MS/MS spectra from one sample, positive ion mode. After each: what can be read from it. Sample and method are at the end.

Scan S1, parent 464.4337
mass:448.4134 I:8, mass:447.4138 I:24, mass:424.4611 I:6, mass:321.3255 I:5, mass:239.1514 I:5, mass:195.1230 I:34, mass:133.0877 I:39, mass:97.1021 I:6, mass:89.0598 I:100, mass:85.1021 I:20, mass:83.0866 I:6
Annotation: [M+NH4]+ of C26H54O5; a weak lead is 2-[2-[2-(2-octadecoxyethoxy)ethoxy]ethoxy]ethanol, CCCCCCCCCCCCCCCCCCOCCOCCOCCOCCO or something close to it. Likely class: Organooxygen compounds. (p = 0.65). RT = 6.3 min.
Peaks: 85.1021 C6H13+; 97.1021 C7H13+; 195.1230 C8H19O5+
Structure candidates for C26H54O5 [M+NH4]+, most likely first: 2-[2-[2-(2-octadecoxyethoxy)ethoxy]ethoxy]ethanol, CCCCCCCCCCCCCCCCCCOCCOCCOCCOCCO 0.65; none of these 0.35

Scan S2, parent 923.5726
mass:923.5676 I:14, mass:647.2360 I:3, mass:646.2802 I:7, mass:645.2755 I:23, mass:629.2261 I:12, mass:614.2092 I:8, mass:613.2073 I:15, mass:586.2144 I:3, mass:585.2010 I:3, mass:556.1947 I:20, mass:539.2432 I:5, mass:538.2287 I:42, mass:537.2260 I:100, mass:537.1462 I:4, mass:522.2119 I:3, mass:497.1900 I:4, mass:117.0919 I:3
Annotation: C56H76N4NaO6+; most likely C56H76N4O6 as [M+Na]+. No structure assigned. Another ion of the same compound would help confirm this. (p = 0.82). RT = 6.4 min.
Peaks: 556.1947 C33H29N2NaO5+•; 613.2073 C34H30N4NaO6+; 923.5676 C56H76N4NaO6+ (precursor)

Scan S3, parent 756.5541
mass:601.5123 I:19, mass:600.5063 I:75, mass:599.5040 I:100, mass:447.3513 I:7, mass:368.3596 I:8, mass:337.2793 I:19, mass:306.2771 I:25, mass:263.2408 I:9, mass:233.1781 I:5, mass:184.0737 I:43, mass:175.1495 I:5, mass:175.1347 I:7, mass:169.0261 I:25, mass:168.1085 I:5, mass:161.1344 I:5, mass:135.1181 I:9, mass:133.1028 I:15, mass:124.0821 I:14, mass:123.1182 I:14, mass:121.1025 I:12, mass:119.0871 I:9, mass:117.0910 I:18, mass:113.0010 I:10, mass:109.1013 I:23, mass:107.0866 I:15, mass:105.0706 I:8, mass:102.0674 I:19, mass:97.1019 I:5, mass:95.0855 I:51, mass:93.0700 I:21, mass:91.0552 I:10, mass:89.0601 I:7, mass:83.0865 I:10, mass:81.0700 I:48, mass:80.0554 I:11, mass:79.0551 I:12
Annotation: [M+H]+ of C42H78NO8P; a weak lead is PE-NMe(16:1(9Z)/20:2(11Z,14Z)), CCCCCC=CCC=CCCCCCCCCCC(=O)OC(COC(=O)CCCCCCCC=CCCCCCC)COP(=O)(O)OCCNC or something close to it. This scan alone may not settle the call. (p = 0.51). RT = 6.2 min.
Peaks: 79.0551 C6H7+; 81.0700 C6H9+; 83.0865 C6H11+; 91.0552 C7H7+; 93.0700 C7H9+; 95.0855 C7H11+; 97.1019 C7H13+; 105.0706 C8H9+; 107.0866 C8H11+; 109.1013 C8H13+; 117.0910 C6H13O2+; 169.0261 C4H10O5P+; 184.0737 C5H15NO4P+; 599.5040 C39H67O4+

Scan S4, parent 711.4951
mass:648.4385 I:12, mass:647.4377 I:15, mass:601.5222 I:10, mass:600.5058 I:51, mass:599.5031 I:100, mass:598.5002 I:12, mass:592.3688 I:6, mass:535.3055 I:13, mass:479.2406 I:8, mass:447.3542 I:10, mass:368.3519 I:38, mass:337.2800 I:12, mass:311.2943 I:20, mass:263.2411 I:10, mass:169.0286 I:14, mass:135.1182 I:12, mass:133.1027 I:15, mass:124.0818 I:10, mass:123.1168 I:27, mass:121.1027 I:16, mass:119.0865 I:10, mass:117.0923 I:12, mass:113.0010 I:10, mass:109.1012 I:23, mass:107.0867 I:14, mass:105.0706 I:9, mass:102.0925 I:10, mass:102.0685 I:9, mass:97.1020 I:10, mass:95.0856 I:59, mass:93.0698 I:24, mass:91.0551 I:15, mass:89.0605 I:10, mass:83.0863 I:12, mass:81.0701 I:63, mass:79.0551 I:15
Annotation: [M+H]+ of C40H71O8P; a weak lead is CCCCCC=CCC=CCCCCCCCC(=O)OCC(COP(=O)(O)OC)OC(=O)CCCCCCCC=CCC=CCCCCC or something close to it. (p = 0.54). RT = 6.4 min.
Peaks: 79.0551 C6H7+; 81.0701 C6H9+; 83.0863 C6H11+; 91.0551 C7H7+; 93.0698 C7H9+; 95.0856 C7H11+; 97.1020 C7H13+; 105.0706 C8H9+; 109.1012 C8H13+; 119.0865 C9H11+; 311.2943 C20H39O2+; 599.5031 C39H67O4+; 601.5222 C39H69O4+
Structure candidates for C40H71O8P [M+H]+, most likely first: CCCCCC=CCC=CCCCCCCCC(=O)OCC(COP(=O)(O)OC)OC(=O)CCCCCCCC=CCC=CCCCCC 0.54; none of these 0.46

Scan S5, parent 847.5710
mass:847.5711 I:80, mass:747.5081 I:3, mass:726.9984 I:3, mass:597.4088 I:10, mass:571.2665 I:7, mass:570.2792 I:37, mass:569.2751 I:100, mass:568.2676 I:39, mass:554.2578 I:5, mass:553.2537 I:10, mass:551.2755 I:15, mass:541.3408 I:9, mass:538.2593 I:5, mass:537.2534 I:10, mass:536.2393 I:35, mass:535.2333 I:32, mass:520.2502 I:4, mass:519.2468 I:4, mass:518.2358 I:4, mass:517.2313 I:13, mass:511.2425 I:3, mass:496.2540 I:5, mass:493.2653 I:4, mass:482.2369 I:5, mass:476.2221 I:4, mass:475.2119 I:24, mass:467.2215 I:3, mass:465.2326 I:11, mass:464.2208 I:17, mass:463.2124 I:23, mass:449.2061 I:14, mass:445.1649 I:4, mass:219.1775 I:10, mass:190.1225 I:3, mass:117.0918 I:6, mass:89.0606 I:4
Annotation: Tentative composition C53H75N4O5+. (p = 0.67). RT = 6.3 min.
Peaks: 117.0918 C6H13O2+; 449.2061 C26H29N2O5+; 463.2124 C29H27N4O2+; 465.2326 C34H29N2+; 475.2119 C30H27N4O2+; 535.2333 C32H31N4O4+; 536.2393 C32H32N4O4+•; 537.2534 C32H33N4O4+; 538.2593 C34H36NO5+; 551.2755 C34H37N3O4+•; 568.2676 C33H36N4O5+•; 569.2751 C33H37N4O5+; 847.5711 C53H75N4O5+ (precursor)

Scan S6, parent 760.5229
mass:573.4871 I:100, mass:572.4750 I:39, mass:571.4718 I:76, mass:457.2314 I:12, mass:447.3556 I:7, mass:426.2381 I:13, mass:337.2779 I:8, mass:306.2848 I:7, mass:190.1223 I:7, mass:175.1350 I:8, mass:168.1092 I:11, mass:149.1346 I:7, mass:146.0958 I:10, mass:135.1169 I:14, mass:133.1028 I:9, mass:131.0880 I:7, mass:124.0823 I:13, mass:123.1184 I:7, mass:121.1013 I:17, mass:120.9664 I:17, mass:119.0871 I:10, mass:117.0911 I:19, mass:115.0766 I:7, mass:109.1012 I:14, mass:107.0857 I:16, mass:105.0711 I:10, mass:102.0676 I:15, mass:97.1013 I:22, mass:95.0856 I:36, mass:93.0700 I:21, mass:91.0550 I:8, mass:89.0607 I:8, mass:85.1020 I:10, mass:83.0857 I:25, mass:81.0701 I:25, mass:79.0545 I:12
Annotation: Fragments with one fitting formula: 146.0958 C10H12N+, 135.1169 C10H15+, 121.1013 C9H13+, 109.1012 C8H13+, 107.0857 C8H11+, 97.1013 C7H13+, 95.0856 C7H11+, 93.0700 C7H9+, 91.0550 C7H7+, 89.0607 C4H9O2+, 85.1020 C6H13+, 83.0857 C6H11+, 81.0701 C6H9+, 79.0545 C6H7+. RT = 6.4 min

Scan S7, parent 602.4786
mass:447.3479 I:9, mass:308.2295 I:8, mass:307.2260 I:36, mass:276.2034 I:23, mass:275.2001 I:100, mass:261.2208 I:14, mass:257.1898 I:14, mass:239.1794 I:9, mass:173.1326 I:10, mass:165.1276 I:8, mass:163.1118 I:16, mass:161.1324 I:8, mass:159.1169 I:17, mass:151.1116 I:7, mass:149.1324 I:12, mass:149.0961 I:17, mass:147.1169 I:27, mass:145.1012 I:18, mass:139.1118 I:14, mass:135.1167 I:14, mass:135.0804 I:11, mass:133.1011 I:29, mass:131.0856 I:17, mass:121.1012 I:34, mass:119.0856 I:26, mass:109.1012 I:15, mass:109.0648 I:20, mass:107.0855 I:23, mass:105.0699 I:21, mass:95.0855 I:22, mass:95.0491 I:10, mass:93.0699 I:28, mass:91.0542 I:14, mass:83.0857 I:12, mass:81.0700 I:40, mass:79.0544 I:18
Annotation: Tentative composition C37H64NO5+. (p = 0.56). RT = 6.4 min.
Peaks: 79.0544 C6H7+; 81.0700 C6H9+; 83.0857 C6H11+; 91.0542 C7H7+; 93.0699 C7H9+; 95.0491 C6H7O+; 95.0855 C7H11+; 105.0699 C8H9+; 107.0855 C8H11+; 109.0648 C7H9O+; 109.1012 C8H13+; 119.0856 C9H11+; 121.1012 C9H13+; 131.0856 C10H11+; 133.1011 C10H13+; 135.0804 C9H11O+; 135.1167 C10H15+; 139.1118 C9H15O+; 145.1012 C11H13+; 147.1169 C11H15+; 149.0961 C10H13O+; 149.1324 C11H17+; 151.1116 C10H15O+; 159.1169 C12H15+; 161.1324 C12H17+; 163.1118 C11H15O+; 165.1276 C11H17O+; 173.1326 C13H17+; 239.1794 C18H23+; 257.1898 C18H25O+; 261.2208 C18H29O+; 275.2001 C18H27O2+; 307.2260 C19H31O3+; 447.3479 C28H47O4+

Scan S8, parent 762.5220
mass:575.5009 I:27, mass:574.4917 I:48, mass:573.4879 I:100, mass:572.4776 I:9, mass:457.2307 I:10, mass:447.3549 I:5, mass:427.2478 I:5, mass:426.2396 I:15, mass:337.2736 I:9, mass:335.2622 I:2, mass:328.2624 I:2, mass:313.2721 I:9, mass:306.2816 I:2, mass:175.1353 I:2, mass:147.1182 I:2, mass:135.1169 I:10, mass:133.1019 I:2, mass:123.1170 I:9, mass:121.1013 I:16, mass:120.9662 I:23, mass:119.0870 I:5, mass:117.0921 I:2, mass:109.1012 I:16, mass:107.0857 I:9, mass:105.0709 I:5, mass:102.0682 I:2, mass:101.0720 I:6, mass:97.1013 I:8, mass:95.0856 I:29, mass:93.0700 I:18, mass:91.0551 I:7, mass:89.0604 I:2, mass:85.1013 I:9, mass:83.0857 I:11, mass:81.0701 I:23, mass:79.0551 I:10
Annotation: Fragments with one fitting formula: 135.1169 C10H15+, 121.1013 C9H13+, 109.1012 C8H13+, 107.0857 C8H11+, 105.0709 C8H9+, 101.0720 C4H9N2O+, 97.1013 C7H13+, 95.0856 C7H11+, 93.0700 C7H9+, 91.0551 C7H7+, 85.1013 C6H13+, 83.0857 C6H11+, 81.0701 C6H9+, 79.0551 C6H7+. RT = 6.3 min

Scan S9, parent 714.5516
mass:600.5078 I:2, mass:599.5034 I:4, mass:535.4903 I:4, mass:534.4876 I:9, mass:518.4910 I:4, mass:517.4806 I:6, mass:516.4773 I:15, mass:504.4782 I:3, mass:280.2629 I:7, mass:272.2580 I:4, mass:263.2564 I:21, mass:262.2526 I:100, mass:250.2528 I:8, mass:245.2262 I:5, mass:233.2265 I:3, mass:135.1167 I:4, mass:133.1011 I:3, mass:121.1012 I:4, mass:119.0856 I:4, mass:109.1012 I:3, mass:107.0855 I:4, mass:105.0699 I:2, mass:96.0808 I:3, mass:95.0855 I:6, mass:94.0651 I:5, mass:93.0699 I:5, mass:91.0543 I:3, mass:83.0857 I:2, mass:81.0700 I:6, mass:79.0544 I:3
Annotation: Tentatively the lipid HexCer 34:2;O3 (C40H75NO9, [M+H]+). (p = 0.51). RT = 6.3 min.
Peaks: 81.0700 C6H9+; 93.0699 C7H9+; 94.0651 C6H8N+; 95.0855 C7H11+; 121.1012 C9H13+; 245.2262 C18H29+; 250.2528 C17H32N+; 262.2526 C18H32N+; 272.2580 C16H34NO2+; 280.2629 C18H34NO+; 516.4773 C34H62NO2+; 534.4876 C34H64NO3+; 599.5034 C39H67O4+

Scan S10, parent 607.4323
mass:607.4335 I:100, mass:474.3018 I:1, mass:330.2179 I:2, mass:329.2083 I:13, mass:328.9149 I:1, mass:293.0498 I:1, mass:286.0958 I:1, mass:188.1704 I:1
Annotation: Tentative composition C37H60NaO5+. RT = 6.4 min.
Peaks: 329.2083 C19H30NaO3+; 607.4335 C37H60NaO5+ (precursor)

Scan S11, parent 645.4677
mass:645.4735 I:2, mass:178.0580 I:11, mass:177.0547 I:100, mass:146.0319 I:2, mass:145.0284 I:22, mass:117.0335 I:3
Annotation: Tentative composition C39H65O7+. (p = 0.87). RT = 6.3 min.
Peaks: 145.0284 C9H5O2+; 177.0547 C10H9O3+; 645.4735 C39H65O7+ (precursor)

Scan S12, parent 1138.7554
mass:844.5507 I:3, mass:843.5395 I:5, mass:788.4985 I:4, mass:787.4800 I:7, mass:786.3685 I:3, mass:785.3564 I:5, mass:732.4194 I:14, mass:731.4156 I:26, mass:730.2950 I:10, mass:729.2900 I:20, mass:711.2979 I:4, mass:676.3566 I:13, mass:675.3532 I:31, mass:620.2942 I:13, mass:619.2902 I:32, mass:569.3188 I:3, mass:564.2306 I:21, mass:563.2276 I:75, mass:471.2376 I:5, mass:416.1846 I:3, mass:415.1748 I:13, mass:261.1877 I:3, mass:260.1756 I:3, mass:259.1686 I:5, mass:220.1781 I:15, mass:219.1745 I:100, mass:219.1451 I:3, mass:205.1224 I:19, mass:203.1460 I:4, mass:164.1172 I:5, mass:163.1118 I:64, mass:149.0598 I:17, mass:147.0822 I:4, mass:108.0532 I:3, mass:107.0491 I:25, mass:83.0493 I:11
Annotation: Tentative composition C69H104NO12+. (p = 0.55). RT = 6.3 min.
Peaks: 83.0493 C5H7O+; 107.0491 C7H7O+; 149.0598 C9H9O2+; 163.1118 C11H15O+; 205.1224 C13H17O2+; 219.1745 C15H23O+; 259.1686 C17H23O2+; 415.1748 C23H27O7+; 471.2376 C27H35O7+; 675.3532 C40H51O9+; 729.2900 C41H45O12+; 731.4156 C44H59O9+; 732.4194 C44H60O9+•; 785.3564 C45H53O12+; 787.4800 C48H67O9+; 843.5395 C52H75O9+
Structure candidates for C69H100O12 [M+NH4]+, most likely first: CC(C)(C)c1cc(CCC(=O)OC(OC(=O)CCc2cc(C(C)(C)C)c(O)c(C(C)(C)C)c2)(OC(=O)CCc2cc(C(C)(C)C)c(O)c(C(C)(C)C)c2)OC(=O)CCc2cc(C(C)(C)C)c(O)c(C(C)(C)C)c2)cc(C(C)(C)C)c1O 0.11; CC(C)(C)c1cc(CCC(=O)OCC(COC(=O)CCc2cc(C(C)(C)C)c(O)c(C(C)(C)C)c2)(COC(=O)CCc2cc(C(C)(C)C)c(O)c(C(C)(C)C)c2)COC(=O)CCc2cc(C(C)(C)C)c(O)c(C(C)(C)C)c2)ccc1O 0.09; none of these 0.80

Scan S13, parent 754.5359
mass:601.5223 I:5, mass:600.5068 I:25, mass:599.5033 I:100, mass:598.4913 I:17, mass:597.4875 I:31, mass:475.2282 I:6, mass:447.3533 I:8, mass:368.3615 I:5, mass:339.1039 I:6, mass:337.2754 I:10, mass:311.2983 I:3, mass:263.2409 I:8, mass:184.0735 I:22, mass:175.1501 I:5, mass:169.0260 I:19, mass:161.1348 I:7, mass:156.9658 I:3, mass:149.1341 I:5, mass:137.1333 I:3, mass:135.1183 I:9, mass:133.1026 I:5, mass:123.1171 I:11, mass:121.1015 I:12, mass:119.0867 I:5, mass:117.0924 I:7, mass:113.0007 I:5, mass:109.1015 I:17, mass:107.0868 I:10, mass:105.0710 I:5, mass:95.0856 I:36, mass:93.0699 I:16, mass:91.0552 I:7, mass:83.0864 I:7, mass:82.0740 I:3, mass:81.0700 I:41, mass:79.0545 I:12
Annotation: C42H77NO8P+; most likely C42H76NO8P as [M+H]+. No structure assigned. Likely class: Glycerophospholipids. (p = 0.91). RT = 6.3 min.
Peaks: 79.0545 C6H7+; 81.0700 C6H9+; 83.0864 C6H11+; 91.0552 C7H7+; 93.0699 C7H9+; 95.0856 C7H11+; 109.1015 C8H13+; 113.0007 CH6O4P+; 121.1015 C9H13+; 169.0260 C4H10O5P+; 184.0735 C5H15NO4P+; 337.2754 C21H37O3+; 599.5033 C39H67O4+; 601.5223 C39H69O4+
Structure candidates for C42H76NO8P [M+H]+, most likely first: CCCCCC=CCC=CCCCCCCCC(=O)OCC(COP(=O)(O)OCCNC)OC(=O)CCCCCCCC=CCC=CCCCCC 0.30; CCCCCC=CCC=CCCCCCCCC(=O)OCC(COP(=O)(OC)OCCN)OC(=O)CCCCCCCC=CCC=CCCCCC (in silico) 0.03; none of these 0.67

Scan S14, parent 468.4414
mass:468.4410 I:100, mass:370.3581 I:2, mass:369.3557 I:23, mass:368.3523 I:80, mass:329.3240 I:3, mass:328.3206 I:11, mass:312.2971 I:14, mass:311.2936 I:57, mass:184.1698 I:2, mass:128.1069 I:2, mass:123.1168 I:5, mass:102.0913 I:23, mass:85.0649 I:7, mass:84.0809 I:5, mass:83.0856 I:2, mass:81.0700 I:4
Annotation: [M+H]+ of C29H57NO3; a weak lead is CCCCCCCCCCCCCCCCCC(=O)OCCN1C(C)(C)CC(O)CC1(C)C or something close to it. Likely class: Fatty Acyls. (p = 0.62). RT = 6.4 min.
Peaks: 81.0700 C6H9+; 84.0809 C5H10N+; 85.0649 C5H9O+; 102.0913 C5H12NO+; 311.2936 C20H39O2+; 328.3206 C20H42NO2+; 368.3523 C23H46NO2+; 468.4410 C29H58NO3+ (precursor)
Structure candidates for C29H57NO3 [M+H]+, most likely first: CCCCCCCCCCCCCCCCCC(=O)OCCN1C(C)(C)CC(O)CC1(C)C 0.62; none of these 0.38

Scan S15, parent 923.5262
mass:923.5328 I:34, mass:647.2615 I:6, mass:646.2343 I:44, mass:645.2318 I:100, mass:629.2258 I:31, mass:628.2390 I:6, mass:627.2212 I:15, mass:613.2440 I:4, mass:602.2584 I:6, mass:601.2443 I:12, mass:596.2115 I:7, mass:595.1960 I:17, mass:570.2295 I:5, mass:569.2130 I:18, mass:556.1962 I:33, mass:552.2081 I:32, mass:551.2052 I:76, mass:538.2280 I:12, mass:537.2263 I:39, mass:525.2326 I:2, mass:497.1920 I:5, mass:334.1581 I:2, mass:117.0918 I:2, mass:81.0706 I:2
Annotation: Tentative composition C55H72N4NaO7+. Another ion of the same compound would help confirm this. (p = 0.70). RT = 6.2 min.
Peaks: 570.2295 C37H32NO5+; 595.1960 C34H28N4NaO5+; 627.2212 C35H32N4NaO6+; 628.2390 C36H35N3NaO6+; 923.5328 C55H72N4NaO7+ (precursor)

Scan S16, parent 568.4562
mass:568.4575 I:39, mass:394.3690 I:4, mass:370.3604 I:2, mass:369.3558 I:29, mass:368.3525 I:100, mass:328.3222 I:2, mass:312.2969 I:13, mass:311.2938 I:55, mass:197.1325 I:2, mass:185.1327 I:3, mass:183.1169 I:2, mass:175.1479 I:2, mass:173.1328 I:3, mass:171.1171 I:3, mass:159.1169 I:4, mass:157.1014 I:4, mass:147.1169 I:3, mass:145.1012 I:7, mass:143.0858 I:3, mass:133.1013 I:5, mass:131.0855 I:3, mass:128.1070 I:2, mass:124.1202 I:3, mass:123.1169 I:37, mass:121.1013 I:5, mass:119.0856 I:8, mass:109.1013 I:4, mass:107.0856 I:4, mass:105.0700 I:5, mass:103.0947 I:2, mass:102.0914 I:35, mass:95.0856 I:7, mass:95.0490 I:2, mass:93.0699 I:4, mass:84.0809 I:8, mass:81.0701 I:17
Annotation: C33H62NO6+; most likely C33H61NO6 as [M+H]+. No structure assigned. This scan alone may not settle the call. (p = 0.88). RT = 6.3 min.
Peaks: 81.0701 C6H9+; 84.0809 C5H10N+; 95.0856 C7H11+; 102.0914 C5H12NO+; 105.0700 C8H9+; 107.0856 C8H11+; 119.0856 C9H11+; 121.1013 C9H13+; 133.1013 C10H13+; 145.1012 C11H13+; 157.1014 C12H13+; 311.2938 C20H39O2+; 368.3525 C23H46NO2+; 394.3690 C25H48NO2+; 568.4575 C33H62NO6+ (precursor)
Structure candidates for C33H61NO6 [M+H]+, most likely first: CCCCCCCCCCCCCCCCCC(=O)OCCN1C(C)(C)CC(OC(=O)CCC(=O)O)CC1(C)C (in silico) 0.18; none of these 0.82

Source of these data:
Organism: Zea mays
Instrument: Q-Exactive
Preparation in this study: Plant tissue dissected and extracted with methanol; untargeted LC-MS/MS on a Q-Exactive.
Material: corn plant tissue
Extract: methanol
Treatment: untreated control
Dataset: Corn-Bacillus Interaction V
